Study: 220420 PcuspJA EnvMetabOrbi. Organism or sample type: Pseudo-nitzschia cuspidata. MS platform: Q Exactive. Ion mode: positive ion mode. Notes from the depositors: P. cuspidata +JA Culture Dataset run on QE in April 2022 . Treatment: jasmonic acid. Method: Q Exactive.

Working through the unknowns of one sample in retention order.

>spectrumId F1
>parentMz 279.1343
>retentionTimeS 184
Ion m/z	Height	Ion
86.0966	7	C5H12N+
104.0706	8	C4H10NO2+
111.0441	3
125.0599	2
147.0918	100	C9H11N2+
149.0236	36	C8H5O3+
175.1231	2
203.1182	13	C12H15N2O+ (C2H4O3 lost)
216.1234	2
219.0640	4
233.1294	3
234.1135	2
234.1340	4
247.0718	3
247.1082	33	C13H15N2O3+ (CH4O lost)
261.0747	2
261.1243	7	C14H17N2O3+ (H2O lost)
279.1344	38	C14H19N2O4+ precursor
Annotation: [M+H]+ of C14H18N2O4; best candidate, uncertain: alpha-ribazole, Cc1cc2ncn(C3OC(CO)C(O)C3O)c2cc1C. Likely class: Nucleoside and nucleotide analogues.
Possible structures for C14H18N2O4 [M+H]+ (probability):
alpha-ribazole, Cc1cc2ncn(C3OC(CO)C(O)C3O)c2cc1C (0.65)
other (0.35)

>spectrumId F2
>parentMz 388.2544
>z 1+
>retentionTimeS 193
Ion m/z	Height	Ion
86.0966	7
87.0443	4	C4H7O2+
87.1001	1
89.0599	100	C4H9O2+
131.0705	2
133.0861	63
144.0656	2
148.0869	3
161.0922	3
177.1125	17	C8H17O4+
199.1808	2
221.1385	2
239.1492	1
283.1753	3
327.2029	2
335.1124	1
353.1243	1
371.2281	24	C16H35O9+ (NH3 lost)
Annotation: Likely Octaethylene glycol, OCCOCCOCCOCCOCCOCCOCCOCCO (C16H34O9, [M+NH4]+). Likely class: Organooxygen compounds.
Possible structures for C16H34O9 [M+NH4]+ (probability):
Octaethylene glycol, OCCOCCOCCOCCOCCOCCOCCOCCO (0.90)
other (0.10)

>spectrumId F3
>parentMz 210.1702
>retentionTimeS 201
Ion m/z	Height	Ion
99.0806	4
103.0754	3
108.0889	3
115.0755	3
117.0547	47
117.0911	100	C6H13O2+ (C3H11NO2 lost)
132.0890	4
133.0868	2
136.0842	3
146.1050	2
149.0964	4
150.0999	17
164.1169	3
168.1123	3
175.1331	10	C9H19O3+ (H2O + NH3 lost)
192.1096	3
193.1072	4
193.1436	42	C9H21O4+ (NH3 lost)
Annotation: Likely formula C9H20O4 ([M+NH4]+, ion C9H24NO4+). Likely class: Organooxygen compounds. This scan alone may not settle the call.
Possible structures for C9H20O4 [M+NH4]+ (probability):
1-[2-(2-hydroxypropoxy)propoxy]propan-2-ol, CC(O)COCC(C)OCC(C)O (0.11)
3-[3-(3-hydroxypropoxy)propoxy]propan-1-ol, OCCCOCCCOCCCO (0.08)
other (0.81)

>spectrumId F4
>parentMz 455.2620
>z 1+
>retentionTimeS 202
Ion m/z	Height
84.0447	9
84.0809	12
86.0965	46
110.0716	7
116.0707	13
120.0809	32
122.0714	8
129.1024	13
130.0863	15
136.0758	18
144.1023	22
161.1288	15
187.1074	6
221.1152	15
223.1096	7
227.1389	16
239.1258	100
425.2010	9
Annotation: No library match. No formula scored well. By mass alone: 161.1288 C7H17N2O2+, 144.1023 C7H14NO2+, 136.0758 C8H10NO+, 130.0863 C6H12NO2+, 129.1024 C6H13N2O+, 122.0714 C6H8N3+, 120.0809 C8H10N+, 116.0707 C5H10NO2+, 110.0716 C5H8N3+, 86.0965 C5H12N+, 84.0809 C5H10N+, 84.0447 C4H6NO+. Possible markers: 136.0758 (tyrosine immonium), 120.0809 (phenylalanine immonium), 86.0965 (leucine or isoleucine immonium).

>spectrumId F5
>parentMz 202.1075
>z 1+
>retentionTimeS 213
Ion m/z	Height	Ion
81.0703	15	C6H9+
90.0553	14	C3H8NO2+
95.0493	14	C6H7O+
98.0239	16	C4H4NO2+
99.0805	21	C6H11O+
109.0651	20	C7H9O+ (C2H7NO3 lost)
116.0343	33	C4H6NO3+ (C5H10O lost)
124.0759	67	C7H10NO+ (C2H6O3 lost)
128.0341	14	C5H6NO3+ (C4H10O lost)
139.0755	26	C8H11O2+ (CH5NO2 lost)
141.0914	12	C8H13O2+ (CH3NO2 lost)
142.0864	28	C7H12NO2+ (C2H4O2 lost)
149.0602	12	C9H9O2+ (2 H2O + NH3 lost)
160.0760	53
167.0707	28	C9H11O3+ (H2O + NH3 lost)
184.0971	69	C9H14NO3+ (H2O lost)
185.0812	41	C9H13O4+ (NH3 lost)
202.1074	100	C9H16NO4+ precursor
Annotation: Likely formula C9H15NO4 ([M+H]+, ion C9H16NO4+).

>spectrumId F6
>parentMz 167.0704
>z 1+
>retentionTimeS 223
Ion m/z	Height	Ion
79.0545	13	C6H7+ (C3H4O3 lost)
84.9599	83
93.0700	14	C7H9+ (C2H2O3 lost)
97.0649	8	C6H9O+ (C3H2O2 lost)
102.9704	16
107.0493	14	C7H7O+ (C2H4O2 lost)
107.0857	12
109.0652	6	C7H9O+ (C2H2O2 lost)
111.0806	13	C7H11O+ (C2O2 lost)
120.9811	5
121.0650	17	C8H9O+ (CH2O2 lost)
121.1014	11
125.0598	16	C7H9O2+ (C2H2O lost)
125.0709	8
139.0755	27	C8H11O2+ (CO lost)
149.0602	10	C9H9O2+ (H2O lost)
149.0962	8
167.0705	100	C9H11O3+ precursor
Annotation: Ion formula C9H11O3+; adduct and structure open.

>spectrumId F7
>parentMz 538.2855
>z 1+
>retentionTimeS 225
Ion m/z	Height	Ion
84.0448	3	C4H6NO+
84.0809	4	C5H10N+
86.0966	18	C5H12N+
102.0550	4	C4H8NO2+
104.0532	3
116.0706	5	C5H10NO2+
120.0810	11	C8H10N+
129.1024	6	C6H13N2O+
130.0861	3	C6H12NO2+
136.0759	6	C8H10NO+
147.0765	2	C5H11N2O3+
173.0924	3	C7H13N2O3+
187.1436	3	C9H19N2O2+
197.1162	7	C9H15N3O2+•
227.1395	3	C11H19N2O3+
296.1583	5	C12H23N3NaO4+
324.1915	3	C16H26N3O4+
538.2847	100	C23H41N5NaO8+ precursor
Annotation: Likely formula C23H41N5O8 ([M+Na]+, ion C23H41N5NaO8+). Another ion of the same compound would help confirm this.

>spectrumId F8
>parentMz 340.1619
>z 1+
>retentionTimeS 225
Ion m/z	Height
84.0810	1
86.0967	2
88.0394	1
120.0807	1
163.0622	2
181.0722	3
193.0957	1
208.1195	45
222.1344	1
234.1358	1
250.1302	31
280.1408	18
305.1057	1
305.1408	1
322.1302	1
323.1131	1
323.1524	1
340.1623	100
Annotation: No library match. No formula scored well. Mass differences fit C2H4O2 to 280.1408, C5H8O4 to 208.1195.

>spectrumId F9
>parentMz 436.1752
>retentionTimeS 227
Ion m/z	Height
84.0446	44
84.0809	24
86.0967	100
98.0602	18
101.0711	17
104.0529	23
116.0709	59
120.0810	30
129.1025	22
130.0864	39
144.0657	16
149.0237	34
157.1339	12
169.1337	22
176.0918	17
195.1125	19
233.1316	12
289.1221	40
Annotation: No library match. Candidate ion formulas, none certain: C17H30N3O8S+, score 0.66. If right, neutral C17H29N3O8S, [M+H]+. If C17H30N3O8S+: fragments: 289.1221 C12H21N2O4S+, 233.1316 C10H21N2O2S+, 195.1125 C10H15N2O2+, 176.0918 C7H14NO4+, 169.1337 C9H17N2O+, 157.1339 C8H17N2O+, 149.0237 C8H5O3+, 144.0657 C6H10NO3+, 130.0864 C6H12NO2+, 129.1025 C6H13N2O+, 120.0810 C8H10N+, 116.0709 C5H10NO2+, 104.0529 C4H10NS+, 101.0711 C4H9N2O+, 98.0602 C5H8NO+, 86.0967 C5H12N+, 84.0809 C5H10N+, 84.0446 C4H6NO+.

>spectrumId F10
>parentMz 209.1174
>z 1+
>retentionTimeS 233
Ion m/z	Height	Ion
79.0545	14	C6H7+
91.0543	8	C7H7+
93.0700	16	C7H9+
105.0700	14	C8H9+
107.0493	7	C7H7O+
107.0856	28	C8H11+
117.0700	4
119.0857	5	C9H11+ (C3H6O3 lost)
121.0649	25	C8H9O+ (C4H8O2 lost)
121.1012	19
131.0856	100
145.1013	36	C11H13+ (CH2O2 + H2O lost)
149.0963	70	C10H13O+ (C2H4O2 lost)
153.0547	10	C8H9O3+ (C4H8 lost)
163.1119	24	C11H15O+ (CH2O2 lost)
167.0704	4
191.1068	31	C12H15O2+ (H2O lost)
209.1173	39	C12H17O3+ precursor
Annotation: [M+H-H2O]+ of C12H18O4; a weak lead is 12-hydroxyjasmonic acid, O=C(O)CC1CCC(=O)C1CC=CCCO or something close to it.
Possible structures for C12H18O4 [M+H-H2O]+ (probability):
12-hydroxyjasmonic acid, O=C(O)CC1CCC(=O)C1CC=CCCO (0.06)
4'-hydroxyjasmonic acid, CC(O)C=CCC1C(=O)CCC1CC(=O)O (0.06)
other (0.88)

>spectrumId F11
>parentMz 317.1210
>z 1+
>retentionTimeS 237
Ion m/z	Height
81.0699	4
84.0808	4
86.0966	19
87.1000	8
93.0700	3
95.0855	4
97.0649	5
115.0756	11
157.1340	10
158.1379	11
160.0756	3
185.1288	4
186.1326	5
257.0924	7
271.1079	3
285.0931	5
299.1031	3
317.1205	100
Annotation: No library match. No formula scored well. By mass alone: 160.0756 C10H10NO+, 115.0756 C6H11O2+, 97.0649 C6H9O+, 95.0855 C7H11+, 93.0700 C7H9+, 86.0966 C5H12N+, 84.0808 C5H10N+, 81.0699 C6H9+. Possible markers: 86.0966 (leucine or isoleucine immonium), 84.0808 (lysine or pipecolate immonium).

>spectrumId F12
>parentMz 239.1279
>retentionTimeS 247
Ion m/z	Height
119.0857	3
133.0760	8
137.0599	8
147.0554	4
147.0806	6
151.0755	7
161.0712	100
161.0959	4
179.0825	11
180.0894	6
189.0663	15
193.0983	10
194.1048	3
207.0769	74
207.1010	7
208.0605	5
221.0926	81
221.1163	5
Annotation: Ion formula C13H19O4+; adduct and structure open. This scan alone may not settle the call. Some main peaks are unassigned, so the spectrum may be mixed.

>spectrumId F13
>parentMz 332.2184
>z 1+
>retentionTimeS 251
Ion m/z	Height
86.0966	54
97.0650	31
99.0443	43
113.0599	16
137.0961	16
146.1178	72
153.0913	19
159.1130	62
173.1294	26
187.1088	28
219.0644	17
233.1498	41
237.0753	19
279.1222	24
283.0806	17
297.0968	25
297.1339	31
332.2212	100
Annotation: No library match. Candidate ion formulas, none certain: C15H30N3O5+, score 0.17. By mass alone: 159.1130 C7H15N2O2+, 153.0913 C9H13O2+, 146.1178 C7H16NO2+, 137.0961 C9H13O+, 113.0599 C6H9O2+, 99.0443 C5H7O2+, 97.0650 C6H9O+, 86.0966 C5H12N+. Possible markers: 86.0966 (leucine or isoleucine immonium).

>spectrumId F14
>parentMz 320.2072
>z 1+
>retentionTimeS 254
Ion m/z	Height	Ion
97.0648	35	C6H9O+
109.0650	33	C7H9O+
115.0755	32	C6H11O2+
123.0807	44
147.0804	36	C10H11O+
151.0756	44	C9H11O2+
179.1066	31
183.1016	78
189.0912	32	C12H13O2+
193.0861	33
207.1020	85	C12H15O3+
211.1337	31	C12H19O3+
221.1177	49	C13H17O3+ (C2H13NO3 lost)
225.1118	39	C12H17O4+ (C3H13NO2 lost)
235.0968	37
239.1280	100	C13H19O4+ (C2H11NO2 lost)
253.1075	32
257.1385	72	C13H21O5+ (C2H9NO lost)
Annotation: Tentative composition C15H30NO6+. Another ion of the same compound would help confirm this.

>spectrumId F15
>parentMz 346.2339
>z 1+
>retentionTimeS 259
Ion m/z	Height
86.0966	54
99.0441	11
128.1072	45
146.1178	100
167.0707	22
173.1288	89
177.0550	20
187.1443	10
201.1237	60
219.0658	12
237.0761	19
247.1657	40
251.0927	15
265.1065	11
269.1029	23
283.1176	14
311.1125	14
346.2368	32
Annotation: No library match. Candidate ion formulas, none certain: C16H32N3O5+, score 0.48. By mass alone: 173.1288 C8H17N2O2+, 167.0707 C9H11O3+, 146.1178 C7H16NO2+, 128.1072 C7H14NO+, 99.0441 C5H7O2+, 86.0966 C5H12N+. Possible markers: 86.0966 (leucine or isoleucine immonium).

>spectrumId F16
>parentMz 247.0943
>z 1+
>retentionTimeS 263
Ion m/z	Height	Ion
85.0649	2	C5H9O+
95.0492	2	C6H7O+
95.0855	2	C7H11+
97.0647	4	C6H9O+
101.0598	2	C5H9O2+
109.0649	2	C7H9O+
109.1012	2	C8H13+
113.0596	2	C6H9O2+
115.0755	13	C6H11O2+
123.0804	2
124.0872	10
137.0595	3	C8H9O2+
155.0704	2	C8H11O3+ (C4H5NaO lost)
165.0548	2	C9H9O3+ (C3H7NaO lost)
202.1227	2
203.1043	3	C11H16NaO2+ (CO2 lost)
215.1181	2
247.0942	100	C12H16NaO4+ precursor
Annotation: Likely formula C12H16O4 ([M+Na]+, ion C12H16NaO4+). Another ion of the same compound would help confirm this.

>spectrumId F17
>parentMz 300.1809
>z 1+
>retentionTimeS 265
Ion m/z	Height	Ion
81.0701	20	C6H9+
109.0647	20	C7H9O+
125.0599	23	C7H9O2+
135.1170	19	C10H15+
141.0911	35	C8H13O2+
155.0706	19	C8H11O3+
177.0910	22
181.0862	35	C10H13O3+
181.1226	21	C11H17O2+
205.0863	27	C12H13O3+ (C3H13NO2 lost)
219.1021	18	C13H15O3+ (C2H11NO2 lost)
223.0969	16	C12H15O4+ (C3H11NO lost)
237.1125	100	C13H17O4+ (C2H9NO lost)
247.1325	18	C15H19O3+ (2 H2O + NH3 lost)
255.1226	47	C13H19O5+ (C2H7N lost)
265.1077	24
265.1438	27	C15H21O4+ (H2O + NH3 lost)
283.1179	21
Annotation: Tentative composition C15H26NO5+.

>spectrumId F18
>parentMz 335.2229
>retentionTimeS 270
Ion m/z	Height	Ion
80.0547	14
87.0443	8	C4H7O2+
89.0599	100
90.0632	2
102.0677	15
124.0809	8
131.0704	2
133.0861	59
146.0938	3
155.0989	8
164.0706	5
177.1124	19
182.0817	3
199.1257	6
221.1380	5
283.1759	3
303.1352	2
318.1955	3
Annotation: Likely formula C20H30O4 ([M+H]+, ion C20H31O4+).
Possible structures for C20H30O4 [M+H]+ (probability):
Prostaglandin J2, CCCCCC(O)C=CC1C(=O)C=CC1CC=CCCCC(=O)O (0.28)
other (0.72)

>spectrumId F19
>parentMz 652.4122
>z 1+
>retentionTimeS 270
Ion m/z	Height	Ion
84.0446	1
84.0811	2
86.0966	6
87.0443	18	C4H7O2+
89.0599	100	C4H9O2+
107.0705	1
116.0708	2
117.0912	2
120.0808	2
129.1023	2
131.0704	5	C6H11O3+
133.0861	64
136.0755	2
175.0968	3
177.1123	14	C8H17O4+
221.1388	2
283.1763	1
635.3854	4
Annotation: Tentative composition C28H62NO15+.

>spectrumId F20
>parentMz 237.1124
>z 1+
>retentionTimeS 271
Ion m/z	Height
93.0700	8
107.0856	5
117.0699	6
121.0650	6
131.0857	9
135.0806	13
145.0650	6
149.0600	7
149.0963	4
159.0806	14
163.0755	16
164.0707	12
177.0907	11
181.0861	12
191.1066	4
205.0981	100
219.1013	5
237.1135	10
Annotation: Ion formula C13H17O4+; adduct and structure open. Some main peaks are unassigned, so the spectrum may be mixed.

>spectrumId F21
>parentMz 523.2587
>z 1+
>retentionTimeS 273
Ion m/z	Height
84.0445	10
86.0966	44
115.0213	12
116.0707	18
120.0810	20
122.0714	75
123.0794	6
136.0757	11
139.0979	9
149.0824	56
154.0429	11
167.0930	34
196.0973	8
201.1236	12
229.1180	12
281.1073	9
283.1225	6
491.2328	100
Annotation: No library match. Candidate ion formulas, none certain: C25H39N4O6S+, score 0.32. Mass differences fit CH4O to 491.2328. By mass alone: 167.0930 C7H11N4O+, 149.0824 C7H9N4+, 139.0979 C6H11N4+, 136.0757 C8H10NO+, 122.0714 C6H8N3+, 120.0810 C8H10N+, 116.0707 C5H10NO2+, 86.0966 C5H12N+, 84.0445 C4H6NO+. Possible markers: 120.0810 (phenylalanine immonium), 86.0966 (leucine or isoleucine immonium).

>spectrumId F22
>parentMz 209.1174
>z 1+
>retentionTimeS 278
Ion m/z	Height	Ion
79.0545	6	C6H7+
91.0543	5	C7H7+
93.0700	9	C7H9+
105.0701	7	C8H9+
107.0494	3
107.0857	15	C8H11+
117.0700	6	C9H9+ (C3H8O3 lost)
119.0858	5	C9H11+ (C3H6O3 lost)
121.0650	4	C8H9O+ (C4H8O2 lost)
121.1013	9
131.0857	16
135.0806	21	C9H11O+ (C3H6O2 lost)
145.1013	13	C11H13+ (CH2O2 + H2O lost)
149.0963	100	C10H13O+ (C2H4O2 lost)
163.1120	14	C11H15O+ (CH2O2 lost)
167.1069	12	C10H15O2+ (C2H2O lost)
191.1068	12	C12H15O2+ (H2O lost)
209.1174	11	C12H17O3+ precursor
Annotation: [M+H-H2O]+ of C12H18O4; a weak lead is 12-hydroxyjasmonic acid, O=C(O)CC1CCC(=O)C1CC=CCCO or something close to it.
Possible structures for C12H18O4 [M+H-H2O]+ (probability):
12-hydroxyjasmonic acid, O=C(O)CC1CCC(=O)C1CC=CCCO (0.11)
4'-hydroxyjasmonic acid, CC(O)C=CCC1C(=O)CCC1CC(=O)O (0.06)
other (0.83)

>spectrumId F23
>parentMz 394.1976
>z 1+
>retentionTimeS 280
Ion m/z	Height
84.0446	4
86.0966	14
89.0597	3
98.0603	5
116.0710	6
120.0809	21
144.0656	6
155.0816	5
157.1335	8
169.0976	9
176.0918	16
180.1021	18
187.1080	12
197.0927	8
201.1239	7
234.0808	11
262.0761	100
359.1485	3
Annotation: Ion formula C19H28N3O6+; adduct and structure open. This scan alone may not settle the call.

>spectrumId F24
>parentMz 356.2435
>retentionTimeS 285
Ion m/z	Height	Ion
83.0859	3	C6H11+
84.0446	18	C4H6NO+
87.0442	2
102.0551	14	C4H8NO2+
109.1013	11	C8H13+
117.0548	3	C5H9O3+
130.0500	43	C5H8NO3+
131.0339	1
131.0706	2
148.0606	34	C5H10NO4+
184.1339	3	C10H18NO2+
228.1600	2	C12H22NO3+
230.1390	15	C11H20NO4+
274.1653	8	C13H24NO5+ (C6H10 lost)
310.2382	8	C18H32NO3+ (CH2O2 lost)
321.1340	2
339.1444	2
356.2439	100	C19H34NO5+ precursor
Annotation: Tentatively the lipid FA 14:1 amide of glutamic acid (C19H33NO5, [M+H]+).

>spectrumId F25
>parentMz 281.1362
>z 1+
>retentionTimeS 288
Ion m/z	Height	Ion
109.0650	1
123.0804	3
138.0289	2
151.0758	2
161.0958	2
175.1120	2
185.0961	1
189.0908	1
203.1066	2
217.1218	2
222.0869	2
231.1002	2
235.1334	2
237.1100	3
245.1179	2
249.1101	100	C12H18NaO4+ (CH4O lost)
263.1275	4
281.1363	50	C13H22NaO5+ precursor
Annotation: Tentative composition C13H22NaO5+. Another ion of the same compound would help confirm this.
